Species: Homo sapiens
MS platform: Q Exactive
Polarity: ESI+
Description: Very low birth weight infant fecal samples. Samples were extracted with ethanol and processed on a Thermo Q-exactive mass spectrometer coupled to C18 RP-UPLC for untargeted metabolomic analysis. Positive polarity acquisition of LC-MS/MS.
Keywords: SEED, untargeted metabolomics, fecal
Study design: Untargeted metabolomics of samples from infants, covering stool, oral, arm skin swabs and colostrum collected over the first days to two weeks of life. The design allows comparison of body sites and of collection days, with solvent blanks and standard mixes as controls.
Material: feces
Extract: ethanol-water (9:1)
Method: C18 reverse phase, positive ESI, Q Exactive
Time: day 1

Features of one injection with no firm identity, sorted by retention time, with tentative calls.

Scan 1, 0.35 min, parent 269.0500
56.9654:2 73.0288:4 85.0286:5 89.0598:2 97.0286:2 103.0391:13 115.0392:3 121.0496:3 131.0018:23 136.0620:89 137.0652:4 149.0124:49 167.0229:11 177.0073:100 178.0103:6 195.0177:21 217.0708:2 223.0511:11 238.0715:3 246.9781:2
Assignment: Fragments with one fitting formula: 103.0391 C4H7O3+, 85.0286 C4H5O2+.

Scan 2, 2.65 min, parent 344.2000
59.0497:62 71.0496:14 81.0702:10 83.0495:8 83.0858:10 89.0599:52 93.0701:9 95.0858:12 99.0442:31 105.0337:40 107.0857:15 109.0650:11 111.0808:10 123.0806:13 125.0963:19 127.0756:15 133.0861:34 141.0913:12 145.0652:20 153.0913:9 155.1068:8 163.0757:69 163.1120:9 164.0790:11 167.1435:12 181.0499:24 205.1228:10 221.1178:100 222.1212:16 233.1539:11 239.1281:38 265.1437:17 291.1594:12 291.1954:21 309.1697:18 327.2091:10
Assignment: Fragments with one fitting formula: 107.0857 C8H11+, 95.0858 C7H11+, 93.0701 C7H9+, 89.0599 C4H9O2+, 83.0858 C6H11+, 81.0702 C6H9+, 59.0497 C3H7O+. Often a marker: 89.0599 (polyethylene glycol unit); isomers are possible.

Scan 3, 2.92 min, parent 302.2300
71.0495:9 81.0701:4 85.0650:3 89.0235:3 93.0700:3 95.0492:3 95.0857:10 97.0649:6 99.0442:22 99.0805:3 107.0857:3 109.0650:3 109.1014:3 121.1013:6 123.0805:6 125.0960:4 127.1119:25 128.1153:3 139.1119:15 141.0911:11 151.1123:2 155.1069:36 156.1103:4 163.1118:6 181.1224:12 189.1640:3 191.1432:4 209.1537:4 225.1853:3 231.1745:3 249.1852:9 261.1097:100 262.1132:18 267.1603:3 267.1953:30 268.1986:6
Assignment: Ion C16H32NO4+, likely [M+NH4]+ of C16H28O4; structure open.
Annotated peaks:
  71.0495 = C4H7O+
  95.0857 = C7H11+
  97.0649 = C6H9O+
  99.0442 = C5H7O2+
  121.1013 = C9H13+
  123.0805 = C8H11O+
  127.1119 = C8H15O+
  139.1119 = C9H15O+
  141.0911 = C8H13O2+
  155.1069 = C9H15O2+
  163.1118 = C11H15O+
  209.1537 = C13H21O2+ loss of C3H11NO2
  249.1852 = C16H25O2+ loss of 2 H2O + NH3
  267.1953 = C16H27O3+ loss of H2O + NH3

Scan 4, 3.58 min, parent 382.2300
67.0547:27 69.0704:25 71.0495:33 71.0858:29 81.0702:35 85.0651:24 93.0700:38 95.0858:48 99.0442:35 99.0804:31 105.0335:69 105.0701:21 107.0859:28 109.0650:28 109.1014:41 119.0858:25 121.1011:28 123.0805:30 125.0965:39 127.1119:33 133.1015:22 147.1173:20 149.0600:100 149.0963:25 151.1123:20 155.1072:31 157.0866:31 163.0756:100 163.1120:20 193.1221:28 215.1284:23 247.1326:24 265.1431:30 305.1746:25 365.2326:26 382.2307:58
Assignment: Fragments with one fitting formula: 157.0866 C8H13O3+, 147.1173 C11H15+, 133.1015 C10H13+, 121.1011 C9H13+, 119.0858 C9H11+, 109.1014 C8H13+, 107.0859 C8H11+, 105.0701 C8H9+, 95.0858 C7H11+, 93.0700 C7H9+, 81.0702 C6H9+, 71.0858 C5H11+, 69.0704 C5H9+, 67.0547 C5H7+.

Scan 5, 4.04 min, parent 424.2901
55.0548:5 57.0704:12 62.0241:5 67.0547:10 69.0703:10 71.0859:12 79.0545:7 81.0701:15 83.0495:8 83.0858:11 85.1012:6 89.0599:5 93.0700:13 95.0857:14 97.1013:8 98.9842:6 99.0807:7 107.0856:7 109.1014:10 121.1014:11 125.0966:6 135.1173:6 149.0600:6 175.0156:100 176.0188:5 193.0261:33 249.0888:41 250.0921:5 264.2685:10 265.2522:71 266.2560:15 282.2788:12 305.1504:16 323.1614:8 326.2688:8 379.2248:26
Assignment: Fragments with one fitting formula: 135.1173 C10H15+, 121.1014 C9H13+, 109.1014 C8H13+, 107.0856 C8H11+, 97.1013 C7H13+, 95.0857 C7H11+, 93.0700 C7H9+, 89.0599 C4H9O2+, 85.1012 C6H13+, 83.0858 C6H11+, 81.0701 C6H9+, 79.0545 C6H7+, 71.0859 C5H11+, 69.0703 C5H9+, 67.0547 C5H7+, 57.0704 C4H9+, 55.0548 C4H7+.

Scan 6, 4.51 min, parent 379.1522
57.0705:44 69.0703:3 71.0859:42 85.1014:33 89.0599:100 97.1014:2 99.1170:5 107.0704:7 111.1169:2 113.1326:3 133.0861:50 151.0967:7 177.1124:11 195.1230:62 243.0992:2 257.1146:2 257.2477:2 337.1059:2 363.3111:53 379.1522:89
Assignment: Ion C21H24NaO5+, likely [M+Na]+ of C21H24O5; structure open. This ion alone may not settle the call.
Annotated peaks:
  57.0705 = C4H9+
  71.0859 = C5H11+
  85.1014 = C6H13+
  99.1170 = C7H15+
  107.0704 = C4H11O3+
  151.0967 = C6H15O4+
  379.1522 = C21H24NaO5+ (precursor)

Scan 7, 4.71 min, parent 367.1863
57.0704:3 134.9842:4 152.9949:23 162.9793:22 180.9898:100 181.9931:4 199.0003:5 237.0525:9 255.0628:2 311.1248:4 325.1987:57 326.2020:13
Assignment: Best ion formula, uncertain: C16H32O7P+.
Annotated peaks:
  152.9949 = C3H6O5P+
  162.9793 = C4H4O5P+
  180.9898 = C4H6O6P+
  199.0003 = C4H8O7P+
  237.0525 = C8H14O6P+

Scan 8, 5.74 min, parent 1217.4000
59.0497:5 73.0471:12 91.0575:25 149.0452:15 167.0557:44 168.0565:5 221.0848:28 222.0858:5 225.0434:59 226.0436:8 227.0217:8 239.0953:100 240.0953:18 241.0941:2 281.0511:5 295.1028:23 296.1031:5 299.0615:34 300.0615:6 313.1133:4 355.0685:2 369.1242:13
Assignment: Likely siloxane background ion.

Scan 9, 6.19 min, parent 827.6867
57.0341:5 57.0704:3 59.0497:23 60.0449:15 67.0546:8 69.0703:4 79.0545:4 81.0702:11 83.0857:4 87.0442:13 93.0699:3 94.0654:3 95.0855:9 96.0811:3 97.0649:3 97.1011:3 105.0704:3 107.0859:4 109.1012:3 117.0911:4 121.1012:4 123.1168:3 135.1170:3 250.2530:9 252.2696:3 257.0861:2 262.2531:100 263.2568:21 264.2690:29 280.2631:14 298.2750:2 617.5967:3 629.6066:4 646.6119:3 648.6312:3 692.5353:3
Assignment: Tentatively the lipid HexCer 42:2;O3 (C48H91NO9, [M+H]+). The selected precursor is its M+1 isotope peak.
